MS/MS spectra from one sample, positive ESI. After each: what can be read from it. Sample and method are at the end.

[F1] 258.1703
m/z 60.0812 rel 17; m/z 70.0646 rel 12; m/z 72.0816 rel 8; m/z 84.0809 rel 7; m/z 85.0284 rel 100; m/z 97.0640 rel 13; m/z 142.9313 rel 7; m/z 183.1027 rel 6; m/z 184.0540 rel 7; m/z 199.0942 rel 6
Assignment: Fragments: 97.0640 C6H9O+, 85.0284 C4H5O2+, 70.0646 C4H8N+, 60.0812 C3H10N+. C13H24NO4+; most likely C13H23NO4 as [M+H]+. No structure assigned.

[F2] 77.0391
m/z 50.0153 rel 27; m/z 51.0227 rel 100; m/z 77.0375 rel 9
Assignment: Ion formula probably C6H5+. May be an in-source fragment.

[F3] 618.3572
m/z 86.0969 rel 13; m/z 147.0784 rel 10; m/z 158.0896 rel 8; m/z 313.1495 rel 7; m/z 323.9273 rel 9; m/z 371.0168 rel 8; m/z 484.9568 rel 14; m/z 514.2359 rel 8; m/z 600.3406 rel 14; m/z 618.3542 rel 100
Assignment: Small ions: 86.0969 C5H12N+. Possible markers: 86.0969 (leucine or isoleucine immonium).

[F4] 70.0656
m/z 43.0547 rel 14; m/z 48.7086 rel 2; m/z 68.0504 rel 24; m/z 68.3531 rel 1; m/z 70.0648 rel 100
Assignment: Mass differences fit HCN to 43.0547. Ion formula probably C4H8N+. May be an in-source fragment.

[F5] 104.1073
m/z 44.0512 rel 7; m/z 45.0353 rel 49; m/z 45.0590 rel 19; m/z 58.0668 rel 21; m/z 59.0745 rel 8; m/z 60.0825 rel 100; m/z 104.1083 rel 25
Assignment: Ion formula probably C5H14NO+. The call may need more than this one scan. Some main peaks are unassigned, so the spectrum may be mixed.

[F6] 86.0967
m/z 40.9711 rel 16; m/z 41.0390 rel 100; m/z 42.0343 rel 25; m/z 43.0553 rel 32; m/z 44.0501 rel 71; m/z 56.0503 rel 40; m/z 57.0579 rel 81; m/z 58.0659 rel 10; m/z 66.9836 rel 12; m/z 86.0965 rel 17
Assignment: Mass differences fit C2H4 to 58.0659, C3H6 to 44.0501, C2H7N to 41.0390. Ion formula probably C5H12N+. The call may need more than this one scan.

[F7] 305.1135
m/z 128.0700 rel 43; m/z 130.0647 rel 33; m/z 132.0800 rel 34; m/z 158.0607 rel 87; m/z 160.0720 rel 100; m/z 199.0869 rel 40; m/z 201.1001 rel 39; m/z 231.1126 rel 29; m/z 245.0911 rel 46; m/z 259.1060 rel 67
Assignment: Mass differences fit CH2O2 to 259.1060, C2H4O2 to 245.0911, C2H2O3 to 231.1126. C15H17N2O5+; most likely C15H16N2O5 as [M+H]+. No structure assigned.

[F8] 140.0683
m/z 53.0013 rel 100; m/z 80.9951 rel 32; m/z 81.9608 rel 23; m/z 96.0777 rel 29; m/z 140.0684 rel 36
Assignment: Mass differences fit CO2 to 96.0777, C3H9N to 80.9951. Ion formula probably C5H11NNaO2+.
Candidates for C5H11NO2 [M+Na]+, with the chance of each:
- Amyl nitrite, CC(C)CCON=O (26%)
- none of these (74%)

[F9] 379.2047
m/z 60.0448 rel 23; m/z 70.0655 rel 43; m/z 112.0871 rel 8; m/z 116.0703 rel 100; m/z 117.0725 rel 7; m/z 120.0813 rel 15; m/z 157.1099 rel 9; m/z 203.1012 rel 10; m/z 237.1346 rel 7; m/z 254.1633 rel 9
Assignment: Small ions: 116.0703 C5H10NO2+, 70.0655 C4H8N+, 60.0448 C2H6NO+. Possible markers: 70.0655 (proline immonium).

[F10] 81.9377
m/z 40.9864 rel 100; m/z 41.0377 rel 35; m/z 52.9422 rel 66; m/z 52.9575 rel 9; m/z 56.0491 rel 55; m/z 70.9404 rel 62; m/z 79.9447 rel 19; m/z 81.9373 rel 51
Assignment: Likely inorganic or metal-containing ion.

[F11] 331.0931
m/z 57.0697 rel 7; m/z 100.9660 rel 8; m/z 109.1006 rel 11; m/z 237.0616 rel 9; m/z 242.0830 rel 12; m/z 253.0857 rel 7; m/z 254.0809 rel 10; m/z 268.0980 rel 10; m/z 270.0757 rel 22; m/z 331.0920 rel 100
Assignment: Ion formula probably C16H15N2O6+.

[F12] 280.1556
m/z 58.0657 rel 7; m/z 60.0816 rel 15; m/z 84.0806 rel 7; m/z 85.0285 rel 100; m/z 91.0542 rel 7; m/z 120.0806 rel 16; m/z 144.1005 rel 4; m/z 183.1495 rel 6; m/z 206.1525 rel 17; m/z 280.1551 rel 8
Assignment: Small ions: 120.0806 C8H10N+, 85.0285 C4H5O2+, 84.0806 C5H10N+. Possible markers: 120.0806 (phenylalanine immonium), 85.0285 (the acylcarnitine marker). Tentative formulas, best first: C15H22NO4+ 0.21. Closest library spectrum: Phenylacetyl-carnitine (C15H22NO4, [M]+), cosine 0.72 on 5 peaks; too weak to name it.

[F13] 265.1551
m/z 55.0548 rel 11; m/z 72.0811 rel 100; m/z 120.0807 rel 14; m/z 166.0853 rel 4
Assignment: Peaks explained: 166.0853 C9H12NO2+, 120.0807 C8H10N+, 72.0811 C4H10N+, 55.0548 C4H7+. Likely Valylphenylalanine, CC(C)C(N)C(=O)NC(Cc1ccccc1)C(=O)O or a close isomer (C14H20N2O3, [M+H]+). Likely class: Carboxylic acids and derivatives.
Candidates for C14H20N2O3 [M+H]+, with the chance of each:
- Valylphenylalanine, CC(C)C(N)C(=O)NC(Cc1ccccc1)C(=O)O (77%)
- none of these (23%)

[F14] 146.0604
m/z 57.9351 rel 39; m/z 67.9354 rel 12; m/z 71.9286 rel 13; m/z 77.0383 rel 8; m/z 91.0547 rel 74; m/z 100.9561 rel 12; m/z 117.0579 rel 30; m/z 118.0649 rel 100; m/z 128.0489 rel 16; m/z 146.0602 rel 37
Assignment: Mass differences fit H2O to 128.0489, CO to 118.0649. Ion formula probably C9H8NO+. The call may need more than this one scan.

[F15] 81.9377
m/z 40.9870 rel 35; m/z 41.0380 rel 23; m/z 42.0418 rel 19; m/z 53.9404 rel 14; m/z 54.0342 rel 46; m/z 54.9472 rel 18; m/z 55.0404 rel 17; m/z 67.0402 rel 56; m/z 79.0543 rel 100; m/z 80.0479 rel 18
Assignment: No confident match or formula.

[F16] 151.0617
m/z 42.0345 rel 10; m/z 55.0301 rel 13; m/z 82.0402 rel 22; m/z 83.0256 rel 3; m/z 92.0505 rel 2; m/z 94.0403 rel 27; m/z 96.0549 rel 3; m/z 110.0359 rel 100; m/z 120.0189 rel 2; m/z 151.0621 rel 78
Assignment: Ion formula probably C6H7N4O+. The call may need more than this one scan.

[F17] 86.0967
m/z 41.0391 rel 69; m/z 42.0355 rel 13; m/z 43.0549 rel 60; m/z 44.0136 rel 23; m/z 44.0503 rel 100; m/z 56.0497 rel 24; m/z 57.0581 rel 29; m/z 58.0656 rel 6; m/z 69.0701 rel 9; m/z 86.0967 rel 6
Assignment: Mass differences fit C3H6 to 44.0503, C2H7N to 41.0391. Ion formula probably C5H12N+. The call may need more than this one scan.
Candidates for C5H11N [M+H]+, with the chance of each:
- 1-propylaziridine, CCCN1CC1 (4%)
- 3-methylbutan-1-imine, CC(C)CC=N (3%)
- pentan-2-imine, CCCC(C)=N (3%)
- none of these (90%)

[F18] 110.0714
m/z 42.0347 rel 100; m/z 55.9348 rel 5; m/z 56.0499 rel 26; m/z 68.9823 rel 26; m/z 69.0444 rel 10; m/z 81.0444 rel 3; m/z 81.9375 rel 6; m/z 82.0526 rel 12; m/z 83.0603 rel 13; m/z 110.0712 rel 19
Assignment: Mass differences fit HCN to 83.0603. Ion formula probably C5H8N3+. The call may need more than this one scan.

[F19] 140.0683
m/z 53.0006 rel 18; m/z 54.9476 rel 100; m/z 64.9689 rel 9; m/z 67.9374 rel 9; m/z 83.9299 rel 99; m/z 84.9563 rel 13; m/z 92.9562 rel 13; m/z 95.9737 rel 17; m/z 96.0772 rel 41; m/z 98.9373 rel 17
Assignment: Mass differences fit CO2 to 96.0772. Ion formula probably C5H11NNaO2+. Another ion of the same compound would help confirm this. Some main peaks are unassigned, so the spectrum may be mixed.

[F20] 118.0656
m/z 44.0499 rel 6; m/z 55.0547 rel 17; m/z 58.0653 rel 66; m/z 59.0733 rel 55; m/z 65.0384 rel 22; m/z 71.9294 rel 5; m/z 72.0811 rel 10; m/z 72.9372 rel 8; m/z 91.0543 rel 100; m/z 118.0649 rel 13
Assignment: Mass differences fit HCN to 91.0543. Assigned ions: 91.0543 C7H7+, 65.0384 C5H5+. Ion formula C8H8N+; adduct and structure open.

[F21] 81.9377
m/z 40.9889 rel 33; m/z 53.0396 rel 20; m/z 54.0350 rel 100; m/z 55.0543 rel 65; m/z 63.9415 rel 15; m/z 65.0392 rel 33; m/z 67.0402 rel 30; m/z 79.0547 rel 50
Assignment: No confident match or formula.

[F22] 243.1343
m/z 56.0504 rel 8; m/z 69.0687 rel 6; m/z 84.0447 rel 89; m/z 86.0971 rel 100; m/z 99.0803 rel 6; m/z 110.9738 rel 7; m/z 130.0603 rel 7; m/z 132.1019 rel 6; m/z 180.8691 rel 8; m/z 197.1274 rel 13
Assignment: Mass differences fit CH2O2 to 197.1274. Ion formula probably C11H19N2O4+. The call may need more than this one scan.

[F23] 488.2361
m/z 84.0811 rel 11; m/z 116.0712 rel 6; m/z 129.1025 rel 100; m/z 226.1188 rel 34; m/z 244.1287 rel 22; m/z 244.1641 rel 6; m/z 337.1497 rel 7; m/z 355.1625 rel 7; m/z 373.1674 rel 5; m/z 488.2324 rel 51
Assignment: Tentatively Ac-SDKP, CC(=O)NC(CO)C(=O)NC(CC(=O)O)C(=O)NC(CCCCN)C(=O)N1CCCC1C(=O)O or a related isomer (C20H33N5O9, [M+H]+).
Candidates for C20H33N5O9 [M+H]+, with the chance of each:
- Ac-SDKP, CC(=O)NC(CO)C(=O)NC(CC(=O)O)C(=O)NC(CCCCN)C(=O)N1CCCC1C(=O)O (63%)
- none of these (37%)

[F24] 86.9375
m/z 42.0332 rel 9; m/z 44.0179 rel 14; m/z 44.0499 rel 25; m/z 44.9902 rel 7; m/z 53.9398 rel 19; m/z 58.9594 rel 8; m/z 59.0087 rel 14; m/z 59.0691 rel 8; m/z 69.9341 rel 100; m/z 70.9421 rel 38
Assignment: No annotation.

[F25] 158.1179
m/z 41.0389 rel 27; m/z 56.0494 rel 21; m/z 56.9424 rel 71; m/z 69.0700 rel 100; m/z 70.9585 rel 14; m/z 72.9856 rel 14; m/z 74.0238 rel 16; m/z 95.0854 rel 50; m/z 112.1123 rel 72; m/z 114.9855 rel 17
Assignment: Mass differences fit CH2O2 to 112.1123. Ion formula probably C8H16NO2+. The call may need more than this one scan.

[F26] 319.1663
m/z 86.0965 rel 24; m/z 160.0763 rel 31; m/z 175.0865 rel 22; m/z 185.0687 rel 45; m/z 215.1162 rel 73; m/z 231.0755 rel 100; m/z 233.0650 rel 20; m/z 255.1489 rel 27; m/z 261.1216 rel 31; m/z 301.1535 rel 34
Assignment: Mass differences fit H2O to 301.1535, CH2O2 + H2O to 255.1489. Ion formula probably C17H23N2O4+.

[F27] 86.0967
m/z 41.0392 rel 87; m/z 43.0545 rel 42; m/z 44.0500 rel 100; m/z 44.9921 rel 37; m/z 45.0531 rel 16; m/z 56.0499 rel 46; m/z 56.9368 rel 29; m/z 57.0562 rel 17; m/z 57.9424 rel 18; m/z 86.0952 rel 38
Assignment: Mass differences fit C3H6 to 44.0500, C2H7N to 41.0392. Ion formula probably C5H12N+. The call may need more than this one scan.

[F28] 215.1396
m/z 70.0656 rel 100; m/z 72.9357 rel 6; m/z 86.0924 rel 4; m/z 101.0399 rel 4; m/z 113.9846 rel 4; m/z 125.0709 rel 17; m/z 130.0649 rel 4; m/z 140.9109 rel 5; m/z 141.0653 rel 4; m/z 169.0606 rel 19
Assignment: Ion formula probably C10H19N2O3+. The call may need more than this one scan.
Candidates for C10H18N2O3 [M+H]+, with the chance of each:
- H-Pro-Val-OH, CC(C)C(NC(=O)C1CCCN1)C(=O)O (10%)
- none of these (90%)

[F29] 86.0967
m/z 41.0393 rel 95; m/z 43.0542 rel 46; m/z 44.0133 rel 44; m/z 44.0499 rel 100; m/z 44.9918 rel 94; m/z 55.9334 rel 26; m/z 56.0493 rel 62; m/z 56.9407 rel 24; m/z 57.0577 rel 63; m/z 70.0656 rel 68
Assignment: Mass differences fit C3H6 to 44.0499, C2H7N to 41.0393. Ion formula probably C5H12N+. The call may need more than this one scan.

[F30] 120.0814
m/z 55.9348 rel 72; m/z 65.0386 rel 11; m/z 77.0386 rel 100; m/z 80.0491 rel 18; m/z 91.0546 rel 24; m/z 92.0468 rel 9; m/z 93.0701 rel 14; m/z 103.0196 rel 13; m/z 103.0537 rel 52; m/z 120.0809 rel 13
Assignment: Mass differences fit NH3 to 103.0537, HCN to 93.0701. Ion formula probably C8H10N+. The call may need more than this one scan.

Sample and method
Sample origin: Homo sapiens
Instrument: 6545 Q-TOF LC/MS
Study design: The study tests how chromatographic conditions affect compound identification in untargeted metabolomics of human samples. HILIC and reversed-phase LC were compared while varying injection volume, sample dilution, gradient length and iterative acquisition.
Dose: 20 uL injection
Study: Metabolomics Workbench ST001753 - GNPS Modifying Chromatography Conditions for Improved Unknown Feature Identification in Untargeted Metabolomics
Keywords: GNPS
Accession: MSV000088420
